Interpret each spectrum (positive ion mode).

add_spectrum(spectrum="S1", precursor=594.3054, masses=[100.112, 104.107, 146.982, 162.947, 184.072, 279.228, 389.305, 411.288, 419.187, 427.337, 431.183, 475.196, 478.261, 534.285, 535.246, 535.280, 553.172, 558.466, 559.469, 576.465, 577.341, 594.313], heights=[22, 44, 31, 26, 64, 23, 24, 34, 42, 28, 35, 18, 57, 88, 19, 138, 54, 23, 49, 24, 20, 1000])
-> Mass differences fit C2H4O2 to 534.285. Low-mass fragments fit 104.107 C5H14NO+, 100.112 C6H14N+. Often a marker: 104.107 (choline); isomers are possible. Formula: undetermined. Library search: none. It comes off at 103 s.

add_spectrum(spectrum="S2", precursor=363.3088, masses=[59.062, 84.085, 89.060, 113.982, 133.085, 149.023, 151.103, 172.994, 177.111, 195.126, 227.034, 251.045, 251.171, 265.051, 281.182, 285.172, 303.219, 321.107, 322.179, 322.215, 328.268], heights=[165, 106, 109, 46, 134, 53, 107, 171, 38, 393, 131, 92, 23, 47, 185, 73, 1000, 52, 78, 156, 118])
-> The ion is C20H43O5+. A better scan would help confirm this. It comes off at 104 s.

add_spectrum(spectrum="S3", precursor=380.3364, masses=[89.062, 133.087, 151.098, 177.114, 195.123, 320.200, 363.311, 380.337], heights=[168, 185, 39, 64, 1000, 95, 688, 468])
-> Likely 3,6,9,12-Tetraoxatetracosan-1-ol, CCCCCCCCCCCCOCCOCCOCCOCCO or a close isomer (C20H42O5, [M+NH4]+). Class: Organooxygen compounds. Estimated probability 0.79. It comes off at 104 s.
Assigned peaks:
195.123 C8H19O5+
363.311 C20H43O5+ (NH3 lost)
380.337 C20H46NO5+ (precursor)
Ranked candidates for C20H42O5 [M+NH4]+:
3,6,9,12-Tetraoxatetracosan-1-ol, CCCCCCCCCCCCOCCOCCOCCOCCO, p=0.79
2-[2-[2-[2-(3-methylundecoxy)ethoxy]ethoxy]ethoxy]ethanol, CCCCCCCCC(C)CCOCCOCCOCCOCCO, p=0.04
none of these, p=0.17

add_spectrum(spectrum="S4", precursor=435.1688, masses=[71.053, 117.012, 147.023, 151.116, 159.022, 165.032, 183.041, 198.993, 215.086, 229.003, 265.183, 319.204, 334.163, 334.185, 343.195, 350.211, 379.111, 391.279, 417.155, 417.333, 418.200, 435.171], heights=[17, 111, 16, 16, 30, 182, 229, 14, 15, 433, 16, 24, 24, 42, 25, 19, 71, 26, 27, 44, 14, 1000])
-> Ion formula probably C19H33O7P2+. A better scan would help confirm this. It comes off at 105 s.

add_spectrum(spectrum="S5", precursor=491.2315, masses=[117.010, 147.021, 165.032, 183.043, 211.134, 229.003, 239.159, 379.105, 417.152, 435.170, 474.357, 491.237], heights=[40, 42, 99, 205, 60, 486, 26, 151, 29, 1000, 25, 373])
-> Ion formula probably C23H41O7P2+. Estimated probability 0.59. It comes off at 105 s.
Assigned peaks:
147.021 C5H8O3P+
165.032 C5H10O4P+
211.134 C12H19O3+
229.003 C5H11O6P2+
379.105 C15H25O7P2+
435.170 C19H33O7P2+ (C4H8 lost)
491.237 C23H41O7P2+ (precursor)

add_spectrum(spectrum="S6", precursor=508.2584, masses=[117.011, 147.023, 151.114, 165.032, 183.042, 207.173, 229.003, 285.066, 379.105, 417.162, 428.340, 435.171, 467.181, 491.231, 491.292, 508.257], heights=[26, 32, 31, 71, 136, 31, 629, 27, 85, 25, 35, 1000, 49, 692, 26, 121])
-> Ion formula probably C23H44NO7P2+. Estimated probability 0.57. It comes off at 105 s.
Assigned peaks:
165.032 C5H10O4P+
229.003 C5H11O6P2+
379.105 C15H25O7P2+
435.171 C19H33O7P2+ (C4H11N lost)
491.231 C23H41O7P2+ (NH3 lost)
508.257 C23H44NO7P2+ (precursor)

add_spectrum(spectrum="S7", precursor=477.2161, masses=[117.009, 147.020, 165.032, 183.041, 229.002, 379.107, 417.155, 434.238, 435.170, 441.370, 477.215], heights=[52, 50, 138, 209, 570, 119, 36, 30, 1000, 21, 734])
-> Ion formula probably C22H39O7P2+. Class: Benzene and substituted derivatives. Estimated probability 0.74. It comes off at 106 s.
Assigned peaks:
147.020 C5H8O3P+
165.032 C5H10O4P+
229.002 C5H11O6P2+
379.107 C15H25O7P2+ (C7H14 lost)
435.170 C19H33O7P2+ (C3H6 lost)
477.215 C22H39O7P2+ (precursor)

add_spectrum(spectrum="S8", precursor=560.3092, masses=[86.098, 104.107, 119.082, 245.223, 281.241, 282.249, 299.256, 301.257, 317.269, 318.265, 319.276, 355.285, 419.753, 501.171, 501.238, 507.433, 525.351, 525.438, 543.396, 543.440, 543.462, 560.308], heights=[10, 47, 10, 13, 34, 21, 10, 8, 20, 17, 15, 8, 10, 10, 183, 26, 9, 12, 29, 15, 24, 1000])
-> A weak lead: LPC 18:1, C26H52NO7P, [M+K]+. A better scan would help confirm this. Estimated probability 0.68. It comes off at 107 s.
Assigned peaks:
86.098 C5H12N+
104.107 C5H14NO+
317.269 C18H37O4+
318.265 C17H36NO4+
355.285 C21H39O4+
501.238 C23H43KO7P+ (C3H9N lost)
560.308 C26H52KNO7P+ (precursor)

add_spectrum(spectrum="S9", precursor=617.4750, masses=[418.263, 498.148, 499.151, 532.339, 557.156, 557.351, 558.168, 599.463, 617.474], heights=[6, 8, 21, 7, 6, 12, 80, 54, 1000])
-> Ion formula probably C36H66NaO6+. Another ion of the same compound would help confirm this. It comes off at 108 s.

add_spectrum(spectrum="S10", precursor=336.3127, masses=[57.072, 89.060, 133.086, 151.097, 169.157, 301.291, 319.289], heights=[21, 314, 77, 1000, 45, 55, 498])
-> [M+NH4]+ of C18H38O4; a weak lead is Triethylene Glycol Monododecyl Ether, CCCCCCCCCCCCOCCOCCOCCO or something close to it. A better scan would help confirm this. Estimated probability 0.64. It comes off at 109 s.
Assigned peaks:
151.097 C6H15O4+
Ranked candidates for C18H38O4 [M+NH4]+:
Triethylene Glycol Monododecyl Ether, CCCCCCCCCCCCOCCOCCOCCO, p=0.45
2-[2-[2-(10-methylundecoxy)ethoxy]ethoxy]ethanol, CC(C)CCCCCCCCCOCCOCCOCCO, p=0.04
2-[2-[2-(3-methylundecoxy)ethoxy]ethoxy]ethanol, CCCCCCCCC(C)CCOCCOCCOCCO, p=0.03
2-[2-[2-(9-methylundecoxy)ethoxy]ethoxy]ethanol, CCC(C)CCCCCCCCOCCOCCOCCO, p=0.03
none of these, p=0.45

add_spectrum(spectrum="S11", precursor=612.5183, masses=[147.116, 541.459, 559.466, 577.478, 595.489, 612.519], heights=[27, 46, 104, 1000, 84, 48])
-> Ion formula probably C36H70NO6+. Another ion of the same compound would help confirm this. It comes off at 110 s.

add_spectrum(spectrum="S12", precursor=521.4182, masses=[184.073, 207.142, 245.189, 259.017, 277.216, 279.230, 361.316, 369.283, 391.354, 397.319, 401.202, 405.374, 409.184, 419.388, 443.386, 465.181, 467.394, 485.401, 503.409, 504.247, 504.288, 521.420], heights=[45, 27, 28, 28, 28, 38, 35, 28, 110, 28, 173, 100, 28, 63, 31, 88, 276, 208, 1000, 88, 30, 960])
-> Ion formula probably C32H57O5+. Estimated probability 0.60. It comes off at 112 s.
Assigned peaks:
405.374 C27H49O2+
419.388 C28H51O2+
485.401 C32H53O3+ (2 H2O lost)
503.409 C32H55O4+ (H2O lost)
521.420 C32H57O5+ (precursor)
Ranked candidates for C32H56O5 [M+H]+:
CCCCCCCCOC(=O)CCC(C)C1CCC2C3C(O)CC4CC(O)CCC4(C)C3CC(O)C12C, p=0.38
CC(C)CCCCCOC(=O)CCC(C)C1CCC2C3C(O)CC4CC(O)CCC4(C)C3CC(O)C12C, p=0.04
none of these, p=0.58

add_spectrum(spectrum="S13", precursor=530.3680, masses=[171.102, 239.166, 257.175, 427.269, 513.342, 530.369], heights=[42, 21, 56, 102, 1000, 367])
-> C28H52NO8+; most likely C28H48O8 as [M+NH4]+. No structure assigned. Estimated probability 0.84. It comes off at 112 s.
Assigned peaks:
171.102 C9H15O3+
257.175 C14H25O4+
427.269 C23H39O7+
513.342 C28H49O8+ (NH3 lost)
530.369 C28H52NO8+ (precursor)
Ranked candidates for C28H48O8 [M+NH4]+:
CC1(C)COC(=O)CCCCCCCC(=O)OCC(C)(C)COC(=O)CCCCCCCC(=O)OC1 (in silico), p=0.14
none of these, p=0.86

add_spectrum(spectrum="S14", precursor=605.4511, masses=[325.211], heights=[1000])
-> Tentative formulas, best first: C35H61N2O6+, score 0.08. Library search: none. It comes off at 113 s.

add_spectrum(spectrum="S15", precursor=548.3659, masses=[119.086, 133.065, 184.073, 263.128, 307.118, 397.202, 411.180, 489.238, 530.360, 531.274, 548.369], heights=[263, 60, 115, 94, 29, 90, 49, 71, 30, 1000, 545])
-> The ion is C28H55NO7P+. It comes off at 115 s.

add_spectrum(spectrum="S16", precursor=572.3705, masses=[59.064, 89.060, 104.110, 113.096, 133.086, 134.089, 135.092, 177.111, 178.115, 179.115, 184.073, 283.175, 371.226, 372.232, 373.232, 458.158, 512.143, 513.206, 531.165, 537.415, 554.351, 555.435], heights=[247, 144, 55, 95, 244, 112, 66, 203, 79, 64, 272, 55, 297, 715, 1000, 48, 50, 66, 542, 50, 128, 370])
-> The ion is C30H55NO7P+. A better scan would help confirm this. It comes off at 116 s.

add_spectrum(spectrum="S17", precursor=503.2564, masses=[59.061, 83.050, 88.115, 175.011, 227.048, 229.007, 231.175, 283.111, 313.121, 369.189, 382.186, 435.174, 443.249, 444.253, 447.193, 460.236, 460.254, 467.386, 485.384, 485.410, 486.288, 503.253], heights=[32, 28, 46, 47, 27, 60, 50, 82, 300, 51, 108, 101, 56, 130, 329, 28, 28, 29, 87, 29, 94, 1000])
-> Mass differences fit C4H8 to 447.193. Low-mass fragments fit 83.050 C5H7O+, 59.061 C2H7N2+. Formula: undetermined. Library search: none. It comes off at 117 s.

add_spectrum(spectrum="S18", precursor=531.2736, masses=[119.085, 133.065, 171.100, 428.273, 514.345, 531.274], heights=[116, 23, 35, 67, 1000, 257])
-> Ion formula probably C33H39O6+. Another ion of the same compound would help confirm this. It comes off at 118 s.

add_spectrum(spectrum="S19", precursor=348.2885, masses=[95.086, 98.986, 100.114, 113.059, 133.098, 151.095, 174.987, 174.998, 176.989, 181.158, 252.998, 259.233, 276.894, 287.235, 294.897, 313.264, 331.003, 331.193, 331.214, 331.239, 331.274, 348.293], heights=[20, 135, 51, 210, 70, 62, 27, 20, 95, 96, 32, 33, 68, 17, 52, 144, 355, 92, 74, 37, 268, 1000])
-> Ion formula probably C22H38NO2+. It comes off at 119 s.

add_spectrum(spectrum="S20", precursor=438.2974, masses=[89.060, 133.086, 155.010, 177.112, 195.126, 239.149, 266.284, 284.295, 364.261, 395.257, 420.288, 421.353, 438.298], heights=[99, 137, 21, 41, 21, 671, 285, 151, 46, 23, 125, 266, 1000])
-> Ion formula probably C21H45NO6P+. It comes off at 119 s.

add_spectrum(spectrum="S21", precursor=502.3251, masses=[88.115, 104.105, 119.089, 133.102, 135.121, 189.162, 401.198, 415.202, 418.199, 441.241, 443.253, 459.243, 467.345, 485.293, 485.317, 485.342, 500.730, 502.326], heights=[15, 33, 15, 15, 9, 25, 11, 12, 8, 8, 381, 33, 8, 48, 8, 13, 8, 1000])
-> Ion formula probably C23H44N5O7+. This spectrum alone may not be enough to confirm it. Estimated probability 0.54. It comes off at 120 s.
Assigned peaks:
133.102 C10H13+
443.253 C20H35N4O7+ (C3H9N lost)
502.326 C23H44N5O7+ (precursor)

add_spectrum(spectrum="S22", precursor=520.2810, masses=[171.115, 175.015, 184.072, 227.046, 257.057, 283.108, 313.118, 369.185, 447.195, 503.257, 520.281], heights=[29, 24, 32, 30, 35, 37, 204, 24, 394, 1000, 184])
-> Mass differences fit NH3 to 503.257. Formula: undetermined. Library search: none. It comes off at 120 s.

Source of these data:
Sample origin: Homo sapiens
Study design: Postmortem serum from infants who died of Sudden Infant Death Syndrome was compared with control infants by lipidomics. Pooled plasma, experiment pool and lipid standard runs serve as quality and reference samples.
Clinical group: Sudden Infant Death Syndrome
Material: postmortem serum
Method: positive mode
Study: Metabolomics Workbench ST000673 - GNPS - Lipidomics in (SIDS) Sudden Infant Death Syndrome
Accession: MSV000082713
